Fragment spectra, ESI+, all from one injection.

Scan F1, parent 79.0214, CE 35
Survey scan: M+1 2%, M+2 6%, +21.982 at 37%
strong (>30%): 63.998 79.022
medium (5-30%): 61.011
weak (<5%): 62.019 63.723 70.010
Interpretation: [M+H]+ of C2H6OS: Dimethyl sulfoxide, C[S+](C)[O-]. Elutes at 500 s.
Possible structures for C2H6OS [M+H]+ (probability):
0.90 Dimethyl sulfoxide, C[S+](C)[O-]
0.10 something else
Assigned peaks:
79.022 = C2H7OS+ precursor
61.011 = C2H5S+

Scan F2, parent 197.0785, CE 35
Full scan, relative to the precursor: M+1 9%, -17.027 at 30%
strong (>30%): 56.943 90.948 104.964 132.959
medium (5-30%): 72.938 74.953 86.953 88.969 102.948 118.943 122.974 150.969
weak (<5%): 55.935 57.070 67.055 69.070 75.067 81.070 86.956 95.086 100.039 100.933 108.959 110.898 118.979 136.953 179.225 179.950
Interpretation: Reads as inorganic or metal-containing ion. Elutes at 509 s.

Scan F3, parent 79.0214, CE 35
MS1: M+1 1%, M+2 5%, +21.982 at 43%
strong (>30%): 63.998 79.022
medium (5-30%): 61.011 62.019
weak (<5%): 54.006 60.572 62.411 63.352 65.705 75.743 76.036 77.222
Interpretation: [M+H]+ of C2H6OS: Dimethyl sulfoxide, C[S+](C)[O-]. Elutes at 511 s.
Possible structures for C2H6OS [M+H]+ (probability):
0.90 Dimethyl sulfoxide, C[S+](C)[O-]
0.10 something else
Assigned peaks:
79.022 = C2H7OS+ precursor
61.011 = C2H5S+

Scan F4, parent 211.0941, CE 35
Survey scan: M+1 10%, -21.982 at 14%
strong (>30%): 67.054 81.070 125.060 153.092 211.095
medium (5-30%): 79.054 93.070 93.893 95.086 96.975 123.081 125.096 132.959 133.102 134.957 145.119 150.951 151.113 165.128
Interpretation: Ion formula probably C9H16NaO4+. Elutes at 502 s.
Possible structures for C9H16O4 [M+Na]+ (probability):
0.20 Azelaic acid, O=C(O)CCCCCCCC(=O)O
0.80 something else
Assigned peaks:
211.095 = C9H16NaO4+ precursor
153.092 = C9H13O2+
125.096 = C8H13O+
125.060 = C7H9O2+
123.081 = C8H11O+
95.086 = C7H11+
93.070 = C7H9+
81.070 = C6H9+
79.054 = C6H7+
67.054 = C5H7+

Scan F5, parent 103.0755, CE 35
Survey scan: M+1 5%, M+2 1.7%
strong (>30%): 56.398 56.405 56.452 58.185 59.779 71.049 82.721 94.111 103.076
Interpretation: Composition C5H11O2+; not identified further. A better scan would help confirm this. Much of the strong signal is not assigned to this ion. Elutes at 504 s.

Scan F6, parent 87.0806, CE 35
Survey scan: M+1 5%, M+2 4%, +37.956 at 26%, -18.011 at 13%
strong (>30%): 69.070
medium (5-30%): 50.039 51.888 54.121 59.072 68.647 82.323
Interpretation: C5H11O+; most likely C5H10O as [M+H]+. No structure assigned. Much of the strong signal is not assigned to this ion. Elutes at 511 s.

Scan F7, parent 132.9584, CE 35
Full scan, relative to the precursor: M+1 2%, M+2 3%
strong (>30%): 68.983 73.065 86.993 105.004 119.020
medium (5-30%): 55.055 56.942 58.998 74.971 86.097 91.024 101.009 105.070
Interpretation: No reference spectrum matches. No formula scored well. Elutes at 498 s.

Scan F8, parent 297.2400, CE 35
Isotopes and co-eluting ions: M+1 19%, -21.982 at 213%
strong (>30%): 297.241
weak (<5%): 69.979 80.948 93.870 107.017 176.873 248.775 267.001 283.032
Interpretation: Reads as siloxane background ion. A better scan would help confirm this. Elutes at 507 s.

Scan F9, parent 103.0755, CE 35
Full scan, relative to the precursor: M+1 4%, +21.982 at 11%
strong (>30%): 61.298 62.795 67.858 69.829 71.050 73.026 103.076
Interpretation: Composition C5H11O2+; not identified further. A better scan would help confirm this. Much of the strong signal is not assigned to this ion. Elutes at 509 s.

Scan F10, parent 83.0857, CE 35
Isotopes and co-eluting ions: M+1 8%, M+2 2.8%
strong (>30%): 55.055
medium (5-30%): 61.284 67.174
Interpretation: Composition C6H11+; not identified further. A better scan would help confirm this. Elutes at 511 s.
Assigned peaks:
55.055 = C4H7+

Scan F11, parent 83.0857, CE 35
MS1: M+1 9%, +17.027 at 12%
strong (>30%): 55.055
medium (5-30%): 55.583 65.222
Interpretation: Composition C6H11+; not identified further. A better scan would help confirm this. Elutes at 506 s.
Assigned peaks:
55.055 = C4H7+

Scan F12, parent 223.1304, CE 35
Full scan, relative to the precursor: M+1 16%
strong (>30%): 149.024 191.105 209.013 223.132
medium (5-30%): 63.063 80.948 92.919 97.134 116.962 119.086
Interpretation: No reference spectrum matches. No formula scored well. Precursor loses CH4O to 191.105. Elutes at 498 s.

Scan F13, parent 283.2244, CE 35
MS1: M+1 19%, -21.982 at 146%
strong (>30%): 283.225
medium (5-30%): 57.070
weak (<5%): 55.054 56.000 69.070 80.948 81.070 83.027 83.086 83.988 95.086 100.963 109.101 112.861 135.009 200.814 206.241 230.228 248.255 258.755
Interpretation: Composition C15H32NaO3+; not identified further. This ion alone may not settle the call. Elutes at 510 s.

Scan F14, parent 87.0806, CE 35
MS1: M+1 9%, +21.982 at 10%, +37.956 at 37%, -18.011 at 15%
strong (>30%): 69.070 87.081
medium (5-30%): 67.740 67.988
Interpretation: Composition C5H11O+; not identified further. A better scan would help confirm this. Elutes at 506 s.
Possible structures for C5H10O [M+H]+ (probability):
0.13 Cyclopentanol, OC1CCCC1
0.06 2-methyl-3-buten-2-ol, C=CC(C)(C)O
0.03 2-Methyltetrahydrofuran, CC1CCCO1
0.78 something else
Assigned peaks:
87.081 = C5H11O+ precursor
69.070 = C5H9+

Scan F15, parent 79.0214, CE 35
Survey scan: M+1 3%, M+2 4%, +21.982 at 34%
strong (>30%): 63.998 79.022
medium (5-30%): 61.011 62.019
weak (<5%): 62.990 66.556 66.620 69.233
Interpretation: [M+H]+ of C2H6OS: Dimethyl sulfoxide, C[S+](C)[O-]. Elutes at 505 s.
Possible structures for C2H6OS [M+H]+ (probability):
0.90 Dimethyl sulfoxide, C[S+](C)[O-]
0.10 something else
Assigned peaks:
79.022 = C2H7OS+ precursor
61.011 = C2H5S+

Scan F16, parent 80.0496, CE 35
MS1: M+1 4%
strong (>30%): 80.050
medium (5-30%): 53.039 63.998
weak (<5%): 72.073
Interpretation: Ion formula probably C5H6N+. A better scan would help confirm this. Elutes at 506 s.

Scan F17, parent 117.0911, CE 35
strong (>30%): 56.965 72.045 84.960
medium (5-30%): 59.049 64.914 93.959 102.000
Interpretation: C6H13O2+; most likely C6H12O2 as [M+H]+. No structure assigned. Much of the strong signal is not assigned to this ion. The spectrum may be mixed. Elutes at 508 s.

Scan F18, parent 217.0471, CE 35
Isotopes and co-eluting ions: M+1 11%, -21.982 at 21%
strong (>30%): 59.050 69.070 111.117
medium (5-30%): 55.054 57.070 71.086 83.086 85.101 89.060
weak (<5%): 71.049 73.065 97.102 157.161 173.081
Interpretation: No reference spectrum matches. No formula scored well. Low-mass fragments fit 89.060 C4H9O2+, 59.050 C3H7O+, 57.070 C4H9+, 55.054 C4H7+. Elutes at 507 s.

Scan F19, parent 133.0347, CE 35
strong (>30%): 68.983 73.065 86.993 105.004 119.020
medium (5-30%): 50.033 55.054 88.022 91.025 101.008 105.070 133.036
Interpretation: Reads as magnesium adduct ion (MgC3H9O4+). The spectrum may be mixed. Elutes at 507 s.

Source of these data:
Sample origin: Vibrio cholerae
Acquired on: Thermo Fusion Orbitrap
This injection: method: rp pos; strain: N16961 background; material: bacterial cells
Project: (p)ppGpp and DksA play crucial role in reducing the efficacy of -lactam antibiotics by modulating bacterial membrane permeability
